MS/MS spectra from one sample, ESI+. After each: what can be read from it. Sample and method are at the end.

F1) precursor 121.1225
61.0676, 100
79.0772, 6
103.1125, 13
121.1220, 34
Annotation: Tentative composition C6H17O2+. Much of the strong signal is not assigned to this ion. RT = 5.0 min

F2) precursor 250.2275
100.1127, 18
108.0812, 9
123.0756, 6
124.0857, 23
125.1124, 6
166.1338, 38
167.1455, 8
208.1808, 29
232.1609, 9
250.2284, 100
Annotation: Losses from the precursor: C3H6 to 208.1808. Fragments with one fitting formula: 166.1338 C9H16N3+, 108.0812 C7H10N+, 100.1127 C6H14N+. RT = 5.0 min

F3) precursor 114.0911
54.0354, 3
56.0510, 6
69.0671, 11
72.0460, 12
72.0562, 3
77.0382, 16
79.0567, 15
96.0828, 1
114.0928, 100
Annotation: Tentative composition C6H12NO+. The call may need more than this one scan. RT = 5.0 min

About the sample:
Source: Homo sapiens
Sample metadata: method: reversed-phase LC-MS, positive mode, QTOF; clinical group: scleroderma, low risk of PAH; treatment: rest; material: plasma
Dataset: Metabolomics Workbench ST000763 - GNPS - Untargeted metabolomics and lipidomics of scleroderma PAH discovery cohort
